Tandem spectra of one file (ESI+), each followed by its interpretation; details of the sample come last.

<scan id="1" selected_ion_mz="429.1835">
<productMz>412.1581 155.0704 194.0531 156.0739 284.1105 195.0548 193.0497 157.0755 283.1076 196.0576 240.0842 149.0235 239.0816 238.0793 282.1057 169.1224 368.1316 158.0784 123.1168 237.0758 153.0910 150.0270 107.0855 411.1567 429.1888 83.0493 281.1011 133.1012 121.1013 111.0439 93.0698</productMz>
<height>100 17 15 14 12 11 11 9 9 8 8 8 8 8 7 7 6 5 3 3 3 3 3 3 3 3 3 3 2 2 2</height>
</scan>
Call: Mass differences fit NH3 to 412.1581. Small ions: 169.1224 C10H17O2+, 155.0704 C8H11O3+. Formula: undetermined. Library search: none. tR 8.8 min.

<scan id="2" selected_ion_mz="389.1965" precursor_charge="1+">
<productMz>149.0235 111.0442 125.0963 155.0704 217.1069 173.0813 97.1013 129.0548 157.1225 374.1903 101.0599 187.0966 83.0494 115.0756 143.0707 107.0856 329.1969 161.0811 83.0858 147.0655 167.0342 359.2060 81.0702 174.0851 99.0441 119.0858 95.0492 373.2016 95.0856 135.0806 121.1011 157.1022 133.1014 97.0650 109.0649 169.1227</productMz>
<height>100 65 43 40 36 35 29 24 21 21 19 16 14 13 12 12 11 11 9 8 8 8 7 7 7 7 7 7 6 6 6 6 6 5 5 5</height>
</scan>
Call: Tentative composition C22H29O6+. (p = 0.79). tR 9.0 min.
Assigned peaks: 81.0702: C6H9+; 83.0494: C5H7O+; 83.0858: C6H11+; 95.0492: C6H7O+; 95.0856: C7H11+; 97.0650: C6H9O+; 97.1013: C7H13+; 99.0441: C5H7O2+; 101.0599: C5H9O2+; 107.0856: C8H11+; 109.0649: C7H9O+; 111.0442: C6H7O2+; 115.0756: C6H11O2+; 119.0858: C9H11+; 121.1011: C9H13+; 125.0963: C8H13O+; 129.0548: C6H9O3+; 133.1014: C10H13+; 135.0806: C9H11O+; 143.0707: C7H11O3+; 147.0655: C6H11O4+; 149.0235: C8H5O3+; 155.0704: C8H11O3+; 157.1022: C12H13+; 157.1225: C9H17O2+; 161.0811: C7H13O4+; 167.0342: C8H7O4+; 169.1227: C10H17O2+; 173.0813: C8H13O4+; 187.0966: C9H15O4+; 217.1069: C10H17O5+

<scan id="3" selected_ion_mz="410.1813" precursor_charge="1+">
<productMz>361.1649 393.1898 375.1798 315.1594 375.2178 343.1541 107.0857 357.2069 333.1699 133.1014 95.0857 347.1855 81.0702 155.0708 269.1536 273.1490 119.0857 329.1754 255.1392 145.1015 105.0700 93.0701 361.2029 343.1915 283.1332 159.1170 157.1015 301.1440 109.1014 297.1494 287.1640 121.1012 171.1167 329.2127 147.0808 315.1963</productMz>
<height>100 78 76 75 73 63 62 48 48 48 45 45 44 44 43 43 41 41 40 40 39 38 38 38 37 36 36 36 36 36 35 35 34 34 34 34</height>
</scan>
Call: Tentative composition C20H28NO8+. (p = 0.63). tR 9.1 min.
Assigned peaks: 81.0702: C6H9+; 93.0701: C7H9+; 95.0857: C7H11+; 105.0700: C8H9+; 107.0857: C8H11+; 109.1014: C8H13+; 119.0857: C9H11+; 121.1012: C9H13+; 133.1014: C10H13+; 145.1015: C11H13+; 147.0808: C10H11O+; 155.0708: C8H11O3+; 157.1015: C12H13+; 159.1170: C12H15+; 171.1167: C13H15+; 255.1392: C17H19O2+; 269.1536: C18H21O2+; 273.1490: C17H21O3+; 283.1332: C18H19O3+; 287.1640: C18H23O3+; 297.1494: C19H21O3+; 301.1440: C18H21O4+; 315.1594: C19H23O4+ (loss of CH5NO4); 333.1699: C19H25O5+ (loss of CH3NO3)

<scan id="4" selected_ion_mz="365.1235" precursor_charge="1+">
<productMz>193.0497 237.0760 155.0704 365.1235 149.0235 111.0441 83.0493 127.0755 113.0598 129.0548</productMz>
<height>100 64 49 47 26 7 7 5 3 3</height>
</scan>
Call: [M+H]+ of C18H20O8; a weak lead is O=C1CCCCC(=O)OCCOC(=O)c2cccc(c2)C(=O)OCCO1 or something close to it. (p = 0.51). tR 9.1 min.
Assigned peaks: 83.0493: C5H7O+; 111.0441: C6H7O2+; 127.0755: C7H11O2+; 149.0235: C8H5O3+; 155.0704: C8H11O3+; 193.0497: C10H9O4+; 237.0760: C12H13O5+; 365.1235: precursor
Candidates for C18H20O8 [M+H]+, with the chance of each: O=C1CCCCC(=O)OCCOC(=O)c2cccc(c2)C(=O)OCCO1, p=0.17; O=C1CCCCC(=O)OCCOC(=O)c2ccccc2C(=O)OCCO1 (in silico), p=0.04; not listed, p=0.79

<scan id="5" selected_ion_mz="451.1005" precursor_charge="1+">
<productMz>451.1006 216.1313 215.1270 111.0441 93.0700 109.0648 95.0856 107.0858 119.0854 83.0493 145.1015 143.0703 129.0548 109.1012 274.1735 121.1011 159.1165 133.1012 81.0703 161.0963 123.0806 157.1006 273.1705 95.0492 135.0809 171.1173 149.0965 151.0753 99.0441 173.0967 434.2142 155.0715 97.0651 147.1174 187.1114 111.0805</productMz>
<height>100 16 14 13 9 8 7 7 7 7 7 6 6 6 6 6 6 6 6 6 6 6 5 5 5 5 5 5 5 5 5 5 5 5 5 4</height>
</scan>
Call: Likely formula C22H20O9 ([M+Na]+, ion C22H20NaO9+). Class: Carboxylic acids and derivatives. Another ion of the same compound would help confirm this. (p = 0.92). tR 9.3 min.
Assigned peaks: 81.0703: C6H9+; 83.0493: C5H7O+; 93.0700: C7H9+; 95.0492: C6H7O+; 95.0856: C7H11+; 97.0651: C6H9O+; 99.0441: C5H7O2+; 107.0858: C8H11+; 109.0648: C7H9O+; 109.1012: C8H13+; 111.0441: C6H7O2+; 111.0805: C7H11O+; 119.0854: C9H11+; 121.1011: C9H13+; 123.0806: C8H11O+; 129.0548: C6H9O3+; 133.1012: C10H13+; 135.0809: C9H11O+; 143.0703: C7H11O3+; 145.1015: C11H13+; 147.1174: C11H15+; 149.0965: C10H13O+; 151.0753: C9H11O2+; 157.1006: C12H13+; 159.1165: C12H15+; 161.0963: C11H13O+; 171.1173: C13H15+; 173.0967: C12H13O+; 187.1114: C13H15O+; 451.1006: precursor

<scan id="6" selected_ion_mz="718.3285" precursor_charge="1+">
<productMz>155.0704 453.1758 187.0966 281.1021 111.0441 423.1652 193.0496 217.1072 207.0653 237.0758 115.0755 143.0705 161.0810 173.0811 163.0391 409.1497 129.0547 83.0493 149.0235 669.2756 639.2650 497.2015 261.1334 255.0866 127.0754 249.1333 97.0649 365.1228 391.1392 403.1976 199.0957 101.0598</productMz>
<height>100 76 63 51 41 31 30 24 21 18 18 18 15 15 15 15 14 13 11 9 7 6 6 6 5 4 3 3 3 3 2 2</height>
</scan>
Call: Tentative formulas, best first: C33H52NO16+, score 0.82. If right, neutral C33H48O16, [M+NH4]+. Assuming C33H52NO16+: assigned ions: 669.2756 C32H45O15+, 639.2650 C31H43O14+, 497.2015 C24H33O11+, 453.1758 C22H29O10+, 423.1652 C21H27O9+, 409.1497 C20H25O9+, 281.1021 C14H17O6+, 261.1334 C12H21O6+, 255.0866 C12H15O6+, 237.0758 C12H13O5+, 217.1072 C10H17O5+, 207.0653 C11H11O4+, 193.0496 C10H9O4+, 187.0966 C9H15O4+, 173.0811 C8H13O4+, 163.0391 C9H7O3+, 161.0810 C7H13O4+, 155.0704 C8H11O3+, 149.0235 C8H5O3+, 143.0705 C7H11O3+, 129.0547 C6H9O3+, 127.0754 C7H11O2+, 115.0755 C6H11O2+, 111.0441 C6H7O2+, 83.0493 C5H7O+. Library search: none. tR 9.3 min.

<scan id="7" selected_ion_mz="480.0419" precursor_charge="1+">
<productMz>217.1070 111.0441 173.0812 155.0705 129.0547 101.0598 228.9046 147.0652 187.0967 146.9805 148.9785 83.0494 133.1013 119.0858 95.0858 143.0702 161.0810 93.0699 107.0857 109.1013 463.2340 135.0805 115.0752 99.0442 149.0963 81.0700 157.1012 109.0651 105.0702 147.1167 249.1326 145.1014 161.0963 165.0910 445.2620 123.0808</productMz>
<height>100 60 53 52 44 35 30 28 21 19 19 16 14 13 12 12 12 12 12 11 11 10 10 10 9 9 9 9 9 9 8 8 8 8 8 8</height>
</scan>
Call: Small ions: 161.0810 C7H13O4+, 157.1012 C12H13+, 155.0705 C8H11O3+, 149.0963 C10H13O+, 147.1167 C11H15+, 145.1014 C11H13+, 143.0702 C7H11O3+, 135.0805 C9H11O+, 133.1013 C10H13+, 129.0547 C6H9O3+, 123.0808 C8H11O+, 119.0858 C9H11+, 115.0752 C6H11O2+, 111.0441 C6H7O2+, 109.1013 C8H13+, 109.0651 C7H9O+, 107.0857 C8H11+, 105.0702 C8H9+, 101.0598 C5H9O2+, 99.0442 C5H7O2+, 95.0858 C7H11+, 93.0699 C7H9+, 83.0494 C5H7O+, 81.0700 C6H9+. Formula: undetermined. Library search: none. tR 9.4 min.

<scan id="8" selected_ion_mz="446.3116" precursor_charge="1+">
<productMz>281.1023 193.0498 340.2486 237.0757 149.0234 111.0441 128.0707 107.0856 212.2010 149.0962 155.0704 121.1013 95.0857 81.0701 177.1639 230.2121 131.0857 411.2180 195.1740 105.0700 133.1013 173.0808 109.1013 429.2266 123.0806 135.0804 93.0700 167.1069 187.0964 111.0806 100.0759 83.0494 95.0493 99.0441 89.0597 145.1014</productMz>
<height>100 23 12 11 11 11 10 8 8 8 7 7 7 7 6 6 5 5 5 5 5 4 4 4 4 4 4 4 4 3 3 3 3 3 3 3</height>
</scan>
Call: Small ions: 155.0704 C8H11O3+, 149.0962 C10H13O+, 131.0857 C10H11+, 128.0707 C6H10NO2+, 121.1013 C9H13+, 111.0441 C6H7O2+, 107.0856 C8H11+, 95.0857 C7H11+, 81.0701 C6H9+. Formula: undetermined. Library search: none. tR 9.4 min.

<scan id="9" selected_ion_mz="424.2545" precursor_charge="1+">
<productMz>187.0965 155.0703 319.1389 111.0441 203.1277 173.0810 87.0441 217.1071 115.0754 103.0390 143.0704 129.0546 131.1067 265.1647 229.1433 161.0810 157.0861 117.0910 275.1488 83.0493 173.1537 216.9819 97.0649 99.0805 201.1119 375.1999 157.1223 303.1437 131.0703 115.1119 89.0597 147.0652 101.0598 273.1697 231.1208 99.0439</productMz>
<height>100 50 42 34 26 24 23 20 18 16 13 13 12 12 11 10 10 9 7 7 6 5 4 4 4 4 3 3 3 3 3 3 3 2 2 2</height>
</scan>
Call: Tentative composition C19H38NO9+. (p = 0.56). tR 9.4 min.
Assigned peaks: 83.0493: C5H7O+; 87.0441: C4H7O2+; 97.0649: C6H9O+; 103.0390: C4H7O3+; 111.0441: C6H7O2+; 115.0754: C6H11O2+; 117.0910: C6H13O2+; 129.0546: C6H9O3+; 131.1067: C7H15O2+; 143.0704: C7H11O3+; 155.0703: C8H11O3+; 157.0861: C8H13O3+; 161.0810: C7H13O4+; 173.0810: C8H13O4+; 173.1537: C10H21O2+; 187.0965: C9H15O4+; 203.1277: C10H19O4+; 217.1071: C10H17O5+; 229.1433: C12H21O4+; 265.1647: C12H25O6+; 275.1488: C13H23O6+

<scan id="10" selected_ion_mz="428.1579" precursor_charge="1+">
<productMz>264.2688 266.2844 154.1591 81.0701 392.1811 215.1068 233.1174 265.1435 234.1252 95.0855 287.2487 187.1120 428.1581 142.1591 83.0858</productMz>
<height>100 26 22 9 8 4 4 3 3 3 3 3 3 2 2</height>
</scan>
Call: Small ions: 154.1591 C10H20N+, 81.0701 C6H9+. Formula: undetermined. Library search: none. tR 9.7 min.

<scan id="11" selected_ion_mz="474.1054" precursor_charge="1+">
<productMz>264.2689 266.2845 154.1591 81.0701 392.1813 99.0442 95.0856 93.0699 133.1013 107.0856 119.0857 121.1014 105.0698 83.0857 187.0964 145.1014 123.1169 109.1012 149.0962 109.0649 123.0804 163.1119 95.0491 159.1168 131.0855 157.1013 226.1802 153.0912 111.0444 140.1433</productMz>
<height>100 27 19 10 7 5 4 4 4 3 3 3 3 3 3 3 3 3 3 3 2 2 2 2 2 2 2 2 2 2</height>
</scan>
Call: Small ions: 154.1591 C10H20N+, 81.0701 C6H9+. Formula: undetermined. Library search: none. tR 9.8 min.

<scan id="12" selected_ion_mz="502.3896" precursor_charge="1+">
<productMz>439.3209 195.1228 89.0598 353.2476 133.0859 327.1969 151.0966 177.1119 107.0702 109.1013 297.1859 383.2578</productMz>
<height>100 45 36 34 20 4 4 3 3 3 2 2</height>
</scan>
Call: Likely formula C31H48O4 ([M+NH4]+, ion C31H52NO4+). A better scan would help confirm this. (p = 0.75). tR 11.2 min.
Assigned peaks: 439.3209: C29H43O3+ (loss of C2H9NO)

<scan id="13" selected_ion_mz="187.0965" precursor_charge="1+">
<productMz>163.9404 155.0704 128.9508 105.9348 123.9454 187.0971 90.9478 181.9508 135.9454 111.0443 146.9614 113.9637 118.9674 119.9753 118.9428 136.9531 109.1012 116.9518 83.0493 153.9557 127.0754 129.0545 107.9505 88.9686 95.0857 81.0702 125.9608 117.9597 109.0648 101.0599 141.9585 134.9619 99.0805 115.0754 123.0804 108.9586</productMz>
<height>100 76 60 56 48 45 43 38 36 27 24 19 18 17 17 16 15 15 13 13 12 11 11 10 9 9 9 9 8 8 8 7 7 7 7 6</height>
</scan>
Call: Tentative composition C9H15O4+. Possibly formed in the source. Much of the strong signal is not assigned to this ion. tR 13.7 min.

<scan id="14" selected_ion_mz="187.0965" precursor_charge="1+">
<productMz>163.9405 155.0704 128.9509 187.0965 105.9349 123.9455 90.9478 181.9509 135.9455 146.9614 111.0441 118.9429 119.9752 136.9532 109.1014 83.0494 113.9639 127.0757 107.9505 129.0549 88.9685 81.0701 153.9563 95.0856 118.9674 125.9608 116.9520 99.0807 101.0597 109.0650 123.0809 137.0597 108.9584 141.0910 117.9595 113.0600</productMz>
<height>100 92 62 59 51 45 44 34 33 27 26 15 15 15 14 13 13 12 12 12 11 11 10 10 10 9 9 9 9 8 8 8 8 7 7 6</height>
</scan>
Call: Ion formula C9H15O4+; adduct and structure open. Another ion of the same compound would help confirm this. Much of the strong signal is not assigned to this ion. tR 14.4 min.

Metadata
Source given for the study: environmental samples
Acquired on: Q Exactive
Study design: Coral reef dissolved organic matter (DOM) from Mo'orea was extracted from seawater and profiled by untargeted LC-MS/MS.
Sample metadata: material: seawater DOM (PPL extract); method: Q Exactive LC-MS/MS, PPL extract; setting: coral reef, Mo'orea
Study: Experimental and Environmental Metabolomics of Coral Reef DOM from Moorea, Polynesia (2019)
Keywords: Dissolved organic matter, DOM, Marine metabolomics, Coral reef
